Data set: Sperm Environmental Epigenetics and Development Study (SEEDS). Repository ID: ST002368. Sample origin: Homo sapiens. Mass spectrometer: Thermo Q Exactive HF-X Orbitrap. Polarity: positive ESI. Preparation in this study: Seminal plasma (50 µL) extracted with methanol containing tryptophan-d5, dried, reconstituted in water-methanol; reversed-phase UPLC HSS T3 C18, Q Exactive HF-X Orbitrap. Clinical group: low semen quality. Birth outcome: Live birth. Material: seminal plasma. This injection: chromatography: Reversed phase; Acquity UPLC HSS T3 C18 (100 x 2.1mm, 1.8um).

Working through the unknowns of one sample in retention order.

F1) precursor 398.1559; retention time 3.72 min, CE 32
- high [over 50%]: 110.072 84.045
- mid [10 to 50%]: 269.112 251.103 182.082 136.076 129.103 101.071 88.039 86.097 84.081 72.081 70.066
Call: By mass alone: 136.076 C8H10NO+, 110.072 C5H8N3+, 101.071 C4H9N2O+, 88.039 C3H6NO2+, 84.081 C5H10N+, 84.045 C4H6NO+, 72.081 C4H10N+, 70.066 C4H8N+. Commonly read as 136.076 (tyrosine immonium), 110.072 (histidine immonium), 84.081 (lysine or pipecolate immonium), though other structures fit. The spectrum may be mixed.

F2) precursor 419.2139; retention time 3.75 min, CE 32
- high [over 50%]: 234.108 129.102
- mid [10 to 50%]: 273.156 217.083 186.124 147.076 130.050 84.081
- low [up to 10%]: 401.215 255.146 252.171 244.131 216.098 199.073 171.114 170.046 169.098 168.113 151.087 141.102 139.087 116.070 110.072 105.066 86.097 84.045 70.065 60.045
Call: Ion formula probably C17H31N4O8+. Estimated probability 0.55.
Annotated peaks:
273.156 = C11H21N4O4+
255.146 = C11H19N4O3+
252.171 = C13H22N3O2+
234.108 = C8H16N3O5+
216.098 = C8H14N3O4+
186.124 = C8H16N3O2+
170.046 = C7H8NO4+
169.098 = C8H13N2O2+
168.113 = C8H14N3O+
151.087 = C8H11N2O+
147.076 = C5H11N2O3+
141.102 = C7H13N2O+
139.087 = C7H11N2O+
130.050 = C5H8NO3+
129.102 = C6H13N2O+
110.072 = C5H8N3+
105.066 = C3H9N2O2+
86.097 = C5H12N+
84.081 = C5H10N+
84.045 = C4H6NO+
70.065 = C4H8N+
60.045 = C2H6NO+

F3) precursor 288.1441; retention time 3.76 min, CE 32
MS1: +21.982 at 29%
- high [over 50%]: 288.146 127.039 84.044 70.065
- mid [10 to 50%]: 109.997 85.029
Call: C13H22NO6+; most likely C13H21NO6 as [M+H]+. No structure assigned. Class: Fatty Acyls. This scan alone may not settle the call. Estimated probability 0.91.
Annotated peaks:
288.146 = C13H22NO6+ (precursor)
127.039 = C6H7O3+
85.029 = C4H5O2+
84.044 = C4H6NO+
70.065 = C4H8N+

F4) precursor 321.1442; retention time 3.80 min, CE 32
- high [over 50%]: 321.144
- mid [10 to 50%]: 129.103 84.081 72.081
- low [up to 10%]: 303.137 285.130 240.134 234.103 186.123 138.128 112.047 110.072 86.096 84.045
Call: Ion formula probably C16H21N2O5+. Another ion of the same compound would help confirm this. Estimated probability 0.59. The spectrum may be mixed.
Annotated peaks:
321.144 = C16H21N2O5+ (precursor)
138.128 = C9H16N+
129.103 = C6H13N2O+
86.096 = C5H12N+
84.081 = C5H10N+
84.045 = C4H6NO+
72.081 = C4H10N+

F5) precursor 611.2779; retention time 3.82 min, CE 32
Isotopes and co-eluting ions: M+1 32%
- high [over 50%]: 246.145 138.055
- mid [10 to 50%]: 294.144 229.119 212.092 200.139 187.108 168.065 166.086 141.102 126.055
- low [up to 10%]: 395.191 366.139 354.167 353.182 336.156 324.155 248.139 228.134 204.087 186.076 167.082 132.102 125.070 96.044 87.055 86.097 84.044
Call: By mass alone: 168.065 C8H10NO3+, 141.102 C7H13N2O+, 138.055 C7H8NO2+, 132.102 C6H14NO2+, 126.055 C6H8NO2+, 96.044 C5H6NO+, 87.055 C3H7N2O+, 86.097 C5H12N+, 84.044 C4H6NO+.

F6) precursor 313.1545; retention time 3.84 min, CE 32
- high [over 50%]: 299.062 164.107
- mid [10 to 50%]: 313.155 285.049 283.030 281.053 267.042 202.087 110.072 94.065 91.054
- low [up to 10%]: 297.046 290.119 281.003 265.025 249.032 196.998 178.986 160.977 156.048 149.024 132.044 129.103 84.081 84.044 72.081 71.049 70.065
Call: By mass alone: 164.107 C10H14NO+, 94.065 C6H8N+, 91.054 C7H7+, 84.044 C4H6NO+, 71.049 C4H7O+, 70.065 C4H8N+. Commonly read as 91.054 (benzyl or tropylium), though other structures fit. The spectrum may be mixed.

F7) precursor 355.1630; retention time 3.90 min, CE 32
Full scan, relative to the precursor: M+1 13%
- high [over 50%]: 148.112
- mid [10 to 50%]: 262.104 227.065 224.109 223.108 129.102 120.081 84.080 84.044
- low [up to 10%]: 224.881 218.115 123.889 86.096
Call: Ion formula probably C15H23N4O6+. This scan alone may not settle the call. Estimated probability 0.85.
Annotated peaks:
262.104 = C9H16N3O6+
223.108 = C11H15N2O3+
148.112 = C10H14N+
129.102 = C6H13N2O+
120.081 = C8H10N+
86.096 = C5H12N+
84.080 = C5H10N+
84.044 = C4H6NO+

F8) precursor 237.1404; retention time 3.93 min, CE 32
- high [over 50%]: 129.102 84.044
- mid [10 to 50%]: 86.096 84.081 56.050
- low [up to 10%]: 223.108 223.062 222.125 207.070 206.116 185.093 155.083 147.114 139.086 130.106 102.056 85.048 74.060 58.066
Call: By mass alone: 86.096 C5H12N+, 84.081 C5H10N+, 58.066 C3H8N+, 56.050 C3H6N+. Commonly read as 86.096 (leucine or isoleucine immonium), 84.081 (lysine or pipecolate immonium), though other structures fit. The spectrum may be mixed.

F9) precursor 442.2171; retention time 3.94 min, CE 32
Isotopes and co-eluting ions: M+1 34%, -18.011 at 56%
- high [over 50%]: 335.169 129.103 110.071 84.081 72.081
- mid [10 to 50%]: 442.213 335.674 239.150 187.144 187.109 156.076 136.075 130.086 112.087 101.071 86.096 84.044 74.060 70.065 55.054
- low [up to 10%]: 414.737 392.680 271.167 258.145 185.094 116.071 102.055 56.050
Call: By mass alone: 156.076 C6H10N3O2+, 129.103 C6H13N2O+, 116.071 C5H10NO2+, 112.087 C5H10N3+, 110.071 C5H8N3+, 102.055 C4H8NO2+, 101.071 C4H9N2O+, 86.096 C5H12N+, 84.081 C5H10N+, 84.044 C4H6NO+, 74.060 C3H8NO+, 72.081 C4H10N+, 70.065 C4H8N+, 56.050 C3H6N+, 55.054 C4H7+. Commonly read as 110.071 (histidine immonium), 86.096 (leucine or isoleucine immonium), 84.081 (lysine or pipecolate immonium), though other structures fit.

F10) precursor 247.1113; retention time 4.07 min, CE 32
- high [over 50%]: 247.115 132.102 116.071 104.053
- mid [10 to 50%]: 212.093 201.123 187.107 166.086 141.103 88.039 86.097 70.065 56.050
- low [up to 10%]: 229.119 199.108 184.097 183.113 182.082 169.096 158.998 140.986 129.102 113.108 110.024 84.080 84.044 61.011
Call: Candidate ion formulas, none certain: C10H19N2O3S+ (score 0.87, explains 89%). The first would be C10H18N2O3S as [M+H]+. Assuming C10H19N2O3S+: assigned ions: 201.123 C9H17N2O3+, 199.108 C9H15N2O3+, 187.107 C8H15N2O3+, 184.097 C9H14NO3+, 183.113 C9H15N2O2+, 166.086 C9H12NO2+, 141.103 C7H13N2O+, 132.102 C6H14NO2+, 129.102 C6H13N2O+, 116.071 C5H10NO2+, 110.024 C5H4NO2+, 104.053 C4H10NS+, 88.039 C3H6NO2+, 86.097 C5H12N+, 84.080 C5H10N+, 70.065 C4H8N+, 61.011 C2H5S+, 56.050 C3H6N+. The spectrum may be mixed.

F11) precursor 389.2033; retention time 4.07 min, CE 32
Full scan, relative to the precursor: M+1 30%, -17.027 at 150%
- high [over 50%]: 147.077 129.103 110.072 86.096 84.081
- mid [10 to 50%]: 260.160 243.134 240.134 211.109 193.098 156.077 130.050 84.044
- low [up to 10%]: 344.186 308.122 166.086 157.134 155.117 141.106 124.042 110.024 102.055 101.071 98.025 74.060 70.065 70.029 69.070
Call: Ion formula probably C16H29N4O7+. Estimated probability 0.80.
Candidates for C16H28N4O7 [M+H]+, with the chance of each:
Glu-Ile-Gln, CCC(C)C(NC(=O)C(N)CCC(=O)O)C(=O)NC(CCC(N)=O)C(=O)O 0.13
Ile-Glu-Gln, CCC(C)C(N)C(=O)NC(CCC(=O)O)C(=O)NC(CCC(N)=O)C(=O)O 0.12
Leu-Glu-Gln, CC(C)CC(N)C(=O)NC(CCC(=O)O)C(=O)NC(CCC(N)=O)C(=O)O 0.10
not listed 0.65
Annotated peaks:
260.160 = C11H22N3O4+
243.134 = C11H19N2O4+
240.134 = C11H18N3O3+
211.109 = C10H15N2O3+
193.098 = C10H13N2O2+
166.086 = C9H12NO2+
157.134 = C8H17N2O+
156.077 = C6H10N3O2+
155.117 = C8H15N2O+
147.077 = C5H11N2O3+
130.050 = C5H8NO3+
129.103 = C6H13N2O+
110.072 = C5H8N3+
110.024 = C5H4NO2+
102.055 = C4H8NO2+
101.071 = C4H9N2O+
98.025 = C4H4NO2+
86.096 = C5H12N+
84.081 = C5H10N+
84.044 = C4H6NO+
74.060 = C3H8NO+
70.065 = C4H8N+
70.029 = C3H4NO+
69.070 = C5H9+

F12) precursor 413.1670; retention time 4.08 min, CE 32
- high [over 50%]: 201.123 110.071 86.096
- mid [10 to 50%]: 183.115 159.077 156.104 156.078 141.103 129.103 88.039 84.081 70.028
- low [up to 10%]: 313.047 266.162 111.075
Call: Candidate ion formulas, none certain: C17H25N4O8+ (score 0.47, explains 83%). By mass alone: 159.077 C6H11N2O3+, 141.103 C7H13N2O+, 129.103 C6H13N2O+, 110.071 C5H8N3+, 88.039 C3H6NO2+, 86.096 C5H12N+, 84.081 C5H10N+, 70.028 C3H4NO+. Commonly read as 110.071 (histidine immonium), 86.096 (leucine or isoleucine immonium), 84.081 (lysine or pipecolate immonium), though other structures fit. The spectrum may be mixed.

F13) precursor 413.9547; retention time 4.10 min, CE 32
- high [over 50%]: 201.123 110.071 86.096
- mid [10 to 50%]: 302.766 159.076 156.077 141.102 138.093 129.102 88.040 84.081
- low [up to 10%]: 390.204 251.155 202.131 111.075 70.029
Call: By mass alone: 159.076 C6H11N2O3+, 141.102 C7H13N2O+, 129.102 C6H13N2O+, 110.071 C5H8N3+, 88.040 C3H6NO2+, 86.096 C5H12N+, 84.081 C5H10N+, 70.029 C3H4NO+. Commonly read as 110.071 (histidine immonium), 86.096 (leucine or isoleucine immonium), 84.081 (lysine or pipecolate immonium), though other structures fit. The spectrum may be mixed.

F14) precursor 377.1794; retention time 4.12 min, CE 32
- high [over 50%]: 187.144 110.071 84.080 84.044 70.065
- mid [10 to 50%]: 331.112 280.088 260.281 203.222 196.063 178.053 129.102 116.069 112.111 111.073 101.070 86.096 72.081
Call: By mass alone: 129.102 C6H13N2O+, 110.071 C5H8N3+, 86.096 C5H12N+, 84.080 C5H10N+, 84.044 C4H6NO+, 72.081 C4H10N+, 70.065 C4H8N+. Commonly read as 110.071 (histidine immonium), 86.096 (leucine or isoleucine immonium), 84.080 (lysine or pipecolate immonium), though other structures fit. The spectrum may be mixed.

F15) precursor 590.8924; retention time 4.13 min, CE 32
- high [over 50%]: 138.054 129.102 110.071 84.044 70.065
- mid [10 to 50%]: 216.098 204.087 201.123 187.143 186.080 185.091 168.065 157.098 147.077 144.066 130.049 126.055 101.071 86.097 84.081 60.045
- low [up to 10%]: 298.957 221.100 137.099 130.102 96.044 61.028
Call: By mass alone: 157.098 C7H13N2O2+, 147.077 C5H11N2O3+, 144.066 C6H10NO3+, 129.102 C6H13N2O+, 126.055 C6H8NO2+, 110.071 C5H8N3+, 101.071 C4H9N2O+, 96.044 C5H6NO+, 86.097 C5H12N+, 84.081 C5H10N+, 84.044 C4H6NO+, 70.065 C4H8N+, 61.028 C2H5O2+, 60.045 C2H6NO+. Commonly read as 110.071 (histidine immonium), 86.097 (leucine or isoleucine immonium), 84.081 (lysine or pipecolate immonium), though other structures fit. The spectrum may be mixed.

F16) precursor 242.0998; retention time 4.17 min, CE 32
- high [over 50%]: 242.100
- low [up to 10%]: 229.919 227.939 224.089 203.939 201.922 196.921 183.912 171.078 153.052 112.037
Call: Ion formula C9H17NNaO5+; adduct and structure open. Another ion of the same compound would help confirm this. Estimated probability 0.98. The spectrum may be mixed.
Annotated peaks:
242.100 = C9H17NNaO5+ (precursor)
224.089 = C9H15NNaO4+
153.052 = C6H10NaO3+
112.037 = C3H7NNaO2+

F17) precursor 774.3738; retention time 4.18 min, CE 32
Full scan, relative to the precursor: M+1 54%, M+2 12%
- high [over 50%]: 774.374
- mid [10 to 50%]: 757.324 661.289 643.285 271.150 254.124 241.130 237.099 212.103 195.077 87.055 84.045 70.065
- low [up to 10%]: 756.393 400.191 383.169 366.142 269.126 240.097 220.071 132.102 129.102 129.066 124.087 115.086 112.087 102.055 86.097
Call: By mass alone: 132.102 C6H14NO2+, 129.102 C6H13N2O+, 129.066 C5H9N2O2+, 124.087 C6H10N3+, 112.087 C5H10N3+, 102.055 C4H8NO2+, 87.055 C3H7N2O+, 86.097 C5H12N+, 84.045 C4H6NO+, 70.065 C4H8N+. Commonly read as 86.097 (leucine or isoleucine immonium), 84.045 (glutamate or glutamine fragment), 70.065 (proline immonium), though other structures fit.

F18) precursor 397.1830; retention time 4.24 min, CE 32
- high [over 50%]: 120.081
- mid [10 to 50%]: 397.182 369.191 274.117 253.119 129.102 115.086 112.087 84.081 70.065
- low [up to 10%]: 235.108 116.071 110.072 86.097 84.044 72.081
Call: Candidate ion formulas, none certain: C16H25N6O6+ (score 0.35, explains 83%). By mass alone: 120.081 C8H10N+, 116.071 C5H10NO2+, 115.086 C5H11N2O+, 112.087 C5H10N3+, 86.097 C5H12N+, 84.081 C5H10N+, 84.044 C4H6NO+, 72.081 C4H10N+, 70.065 C4H8N+. Commonly read as 120.081 (phenylalanine immonium), 70.065 (proline immonium), though other structures fit. The spectrum may be mixed.

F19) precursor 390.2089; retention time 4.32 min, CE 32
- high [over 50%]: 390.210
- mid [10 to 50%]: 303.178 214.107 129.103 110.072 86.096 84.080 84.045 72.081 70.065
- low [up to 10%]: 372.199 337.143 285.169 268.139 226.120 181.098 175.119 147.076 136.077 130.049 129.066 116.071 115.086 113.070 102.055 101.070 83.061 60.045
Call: [M+H]+ of C14H27N7O6; a weak lead is Gln-Arg-Ser, NC(=O)CCC(N)C(=O)NC(CCCN=C(N)N)C(=O)NC(CO)C(=O)O or something close to it. This scan alone may not settle the call. Estimated probability 0.67. The spectrum may be mixed.
Candidates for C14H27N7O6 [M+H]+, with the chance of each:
Gln-Arg-Ser, NC(=O)CCC(N)C(=O)NC(CCCN=C(N)N)C(=O)NC(CO)C(=O)O 0.67
not listed 0.33
Annotated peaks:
390.210 = C14H28N7O6+ (precursor)
372.199 = C14H26N7O5+
303.178 = C11H23N6O4+
214.107 = C10H16NO4+
181.098 = C9H13N2O2+
175.119 = C6H15N4O2+
147.076 = C5H11N2O3+
130.049 = C5H8NO3+
129.103 = C6H13N2O+
129.066 = C5H9N2O2+
116.071 = C5H10NO2+
115.086 = C5H11N2O+
113.070 = C5H9N2O+
110.072 = C5H8N3+
102.055 = C4H8NO2+
101.070 = C4H9N2O+
86.096 = C5H12N+
84.080 = C5H10N+
84.045 = C4H6NO+
83.061 = C4H7N2+
72.081 = C4H10N+
70.065 = C4H8N+
60.045 = C2H6NO+
